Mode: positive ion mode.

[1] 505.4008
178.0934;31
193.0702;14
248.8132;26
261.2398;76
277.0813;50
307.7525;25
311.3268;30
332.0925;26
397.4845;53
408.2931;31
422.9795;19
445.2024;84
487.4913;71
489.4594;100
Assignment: Best ion formula, uncertain: C30H53N2O4+. This scan alone may not settle the call. tR 67.3 min.

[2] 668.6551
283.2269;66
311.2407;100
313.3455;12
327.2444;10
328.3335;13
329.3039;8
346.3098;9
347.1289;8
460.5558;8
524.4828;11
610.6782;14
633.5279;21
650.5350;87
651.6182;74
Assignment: Best ion formula, uncertain: C42H86NO4+. This scan alone may not settle the call. tR 67.0 min.

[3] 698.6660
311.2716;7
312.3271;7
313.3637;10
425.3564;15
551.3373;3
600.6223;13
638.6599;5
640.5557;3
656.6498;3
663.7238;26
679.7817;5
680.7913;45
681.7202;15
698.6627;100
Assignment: Best ion formula, uncertain: C43H88NO5+. This scan alone may not settle the call. tR 67.4 min.

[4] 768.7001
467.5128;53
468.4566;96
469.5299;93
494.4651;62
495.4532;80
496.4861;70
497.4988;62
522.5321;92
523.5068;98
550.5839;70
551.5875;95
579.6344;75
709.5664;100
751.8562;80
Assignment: Best ion formula, uncertain: C47H92NO6+. The selected precursor is its M+2 isotope peak. tR 67.9 min.

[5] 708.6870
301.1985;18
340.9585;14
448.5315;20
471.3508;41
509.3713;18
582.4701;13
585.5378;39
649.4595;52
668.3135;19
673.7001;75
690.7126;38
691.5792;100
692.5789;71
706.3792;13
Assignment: Best ion formula, uncertain: C45H90NO4+. This scan alone may not settle the call. Some main peaks are unassigned, so the spectrum may be mixed. tR 67.7 min.

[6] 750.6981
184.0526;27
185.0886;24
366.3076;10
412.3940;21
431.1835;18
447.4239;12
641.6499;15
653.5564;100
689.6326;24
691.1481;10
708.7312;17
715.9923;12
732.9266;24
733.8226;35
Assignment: Best ion formula, uncertain: C47H92NO5+. tR 67.3 min.

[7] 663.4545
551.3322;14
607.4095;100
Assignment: Ion formula C42H64O4P+; adduct and structure open. This scan alone may not settle the call. tR 66.9 min.

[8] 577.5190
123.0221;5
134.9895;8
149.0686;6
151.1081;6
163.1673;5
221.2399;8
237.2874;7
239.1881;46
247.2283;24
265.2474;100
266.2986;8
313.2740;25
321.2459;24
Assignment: Ion formula C37H69O4+; adduct and structure open. This scan alone may not settle the call. tR 66.8 min.

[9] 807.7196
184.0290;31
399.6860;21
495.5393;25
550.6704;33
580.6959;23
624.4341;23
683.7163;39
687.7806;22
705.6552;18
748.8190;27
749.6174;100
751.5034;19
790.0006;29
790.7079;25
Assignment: Ion formula C49H95N2O6+; adduct and structure open. Another ion of the same compound would help confirm this. tR 67.9 min.

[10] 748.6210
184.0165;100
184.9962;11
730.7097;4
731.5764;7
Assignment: Formula candidates: C42H87NO7P+ (45% of fragment height). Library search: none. tR 67.2 min.

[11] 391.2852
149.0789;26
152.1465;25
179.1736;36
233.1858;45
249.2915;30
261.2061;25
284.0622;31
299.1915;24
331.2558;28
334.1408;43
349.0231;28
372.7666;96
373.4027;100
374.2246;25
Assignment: Best ion formula, uncertain: C24H39O4+. This scan alone may not settle the call. tR 67.8 min.

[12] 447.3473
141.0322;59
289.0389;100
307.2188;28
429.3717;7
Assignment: Best ion formula, uncertain: C28H47O4+. This scan alone may not settle the call. Some main peaks are unassigned, so the spectrum may be mixed. tR 67.4 min.

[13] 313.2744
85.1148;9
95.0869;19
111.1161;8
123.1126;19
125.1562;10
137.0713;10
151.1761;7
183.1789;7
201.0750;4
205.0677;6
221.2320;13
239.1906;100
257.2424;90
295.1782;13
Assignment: Ion formula C19H37O3+; adduct and structure open. This scan alone may not settle the call. tR 67.5 min.

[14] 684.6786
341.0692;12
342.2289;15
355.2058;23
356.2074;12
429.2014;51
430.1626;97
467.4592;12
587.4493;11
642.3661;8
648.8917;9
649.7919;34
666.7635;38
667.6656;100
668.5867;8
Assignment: Reads as siloxane background ion. This scan alone may not settle the call. tR 67.6 min.

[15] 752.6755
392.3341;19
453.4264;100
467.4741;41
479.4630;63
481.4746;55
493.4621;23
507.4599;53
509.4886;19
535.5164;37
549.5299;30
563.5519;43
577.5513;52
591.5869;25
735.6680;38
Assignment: Ion formula C46H90NO6+; adduct and structure open. This scan alone may not settle the call. tR 67.3 min.

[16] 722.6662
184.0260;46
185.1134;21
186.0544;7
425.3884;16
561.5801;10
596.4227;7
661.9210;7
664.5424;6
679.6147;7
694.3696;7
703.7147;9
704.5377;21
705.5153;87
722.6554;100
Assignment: Ion formula C45H88NO5+; adduct and structure open. This scan alone may not settle the call. tR 67.7 min.

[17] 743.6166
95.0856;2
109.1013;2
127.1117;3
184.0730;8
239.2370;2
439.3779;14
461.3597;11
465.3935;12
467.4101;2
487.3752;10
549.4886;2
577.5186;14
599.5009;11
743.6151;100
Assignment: Fragments with one fitting formula: 127.1117 C8H15O+, 109.1013 C8H13+, 95.0856 C7H11+. Formula candidates: C42H83N2O8+ (100% of fragment height). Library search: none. tR 66.8 min.

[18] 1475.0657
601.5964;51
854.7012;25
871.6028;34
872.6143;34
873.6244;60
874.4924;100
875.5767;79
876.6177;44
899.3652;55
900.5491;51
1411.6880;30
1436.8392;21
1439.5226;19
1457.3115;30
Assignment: Best ion formula, uncertain: C81H154NO17P2+. Another ion of the same compound would help confirm this. Some main peaks are unassigned, so the spectrum may be mixed. tR 67.8 min.

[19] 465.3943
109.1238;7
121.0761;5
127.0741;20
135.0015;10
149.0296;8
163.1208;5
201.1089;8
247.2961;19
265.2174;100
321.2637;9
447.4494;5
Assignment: C29H53O4+; most likely C29H54O5 as [M+H-H2O]+. No structure assigned. Likely class: Glycerolipids. This scan alone may not settle the call. tR 66.9 min.
Peak assignments: 265.2174 C17H29O2+

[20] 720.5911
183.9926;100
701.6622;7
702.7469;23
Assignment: Best ion formula, uncertain: C40H83NO7P+. This scan alone may not settle the call. tR 67.4 min.

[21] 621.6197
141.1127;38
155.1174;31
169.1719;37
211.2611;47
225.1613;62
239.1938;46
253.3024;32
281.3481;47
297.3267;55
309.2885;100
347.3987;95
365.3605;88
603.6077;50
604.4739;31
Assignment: Precursor loses H2O to 603.6077. Fragments with one fitting formula: 141.1127 C6H13N4+. No formula scored well. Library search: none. tR 67.5 min.

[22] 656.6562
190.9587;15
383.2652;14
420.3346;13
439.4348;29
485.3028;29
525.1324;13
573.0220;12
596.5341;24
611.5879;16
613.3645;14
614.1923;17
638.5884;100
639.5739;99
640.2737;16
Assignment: Best ion formula, uncertain: C41H86NO4+. This scan alone may not settle the call. tR 67.7 min.

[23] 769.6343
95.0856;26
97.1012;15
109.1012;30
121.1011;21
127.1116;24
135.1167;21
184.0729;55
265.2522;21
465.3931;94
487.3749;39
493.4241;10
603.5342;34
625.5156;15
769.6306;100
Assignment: Fragments with one fitting formula: 135.1167 C10H15+, 121.1011 C9H13+, 109.1012 C8H13+, 97.1012 C7H13+, 95.0856 C7H11+. No formula scored well. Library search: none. tR 66.9 min.

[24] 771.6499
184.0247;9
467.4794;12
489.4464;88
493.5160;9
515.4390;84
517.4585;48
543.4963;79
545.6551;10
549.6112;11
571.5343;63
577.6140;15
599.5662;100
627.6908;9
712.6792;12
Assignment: Ion formula C47H88NaO6+; adduct and structure open. This scan alone may not settle the call. tR 68.0 min.

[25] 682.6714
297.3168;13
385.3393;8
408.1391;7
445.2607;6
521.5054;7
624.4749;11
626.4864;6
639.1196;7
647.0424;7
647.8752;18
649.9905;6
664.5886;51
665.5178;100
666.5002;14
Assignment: Best ion formula, uncertain: C43H88NO4+. Some main peaks are unassigned, so the spectrum may be mixed. tR 67.4 min.

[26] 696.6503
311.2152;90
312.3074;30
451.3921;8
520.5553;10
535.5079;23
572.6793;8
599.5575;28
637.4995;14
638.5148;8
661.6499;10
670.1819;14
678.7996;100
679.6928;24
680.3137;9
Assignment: Best ion formula, uncertain: C43H86NO5+. Some main peaks are unassigned, so the spectrum may be mixed. tR 67.6 min.

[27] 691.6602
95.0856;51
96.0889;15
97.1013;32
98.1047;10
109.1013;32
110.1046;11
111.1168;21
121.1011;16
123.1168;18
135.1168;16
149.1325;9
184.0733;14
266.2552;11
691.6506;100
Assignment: Formula candidates: C45H87O4+ (78% of fragment height). Top candidate: [M+H]+ of C45H86O4. Under C45H87O4+: fragments: 149.1325 C11H17+, 135.1168 C10H15+, 123.1168 C9H15+, 121.1011 C9H13+, 111.1168 C8H15+, 109.1013 C8H13+, 97.1013 C7H13+, 95.0856 C7H11+. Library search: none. tR 67.5 min.

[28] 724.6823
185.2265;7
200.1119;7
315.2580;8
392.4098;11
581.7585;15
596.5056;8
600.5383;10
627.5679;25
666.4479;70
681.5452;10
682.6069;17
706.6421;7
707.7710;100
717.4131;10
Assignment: Best ion formula, uncertain: C45H90NO5+. Some main peaks are unassigned, so the spectrum may be mixed. tR 67.3 min.

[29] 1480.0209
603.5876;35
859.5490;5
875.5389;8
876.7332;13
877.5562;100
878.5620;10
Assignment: Best ion formula, uncertain: C81H150NaO17P2+. This scan alone may not settle the call. Some main peaks are unassigned, so the spectrum may be mixed. tR 66.8 min.

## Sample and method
Species: Homo sapiens
Mass spectrometer: LTQ Orbitrap Velos
Sample metadata: time: 36 h; treatment: mock infection; extract: MPLEx chloroform/methanol, organic phase (lipids); material: cultured lung cells, lipid extract; strain: Calu-3; method: lipidomics LC-MS/MS, positive mode, C18 column, LTQ Orbitrap Velos
Dataset: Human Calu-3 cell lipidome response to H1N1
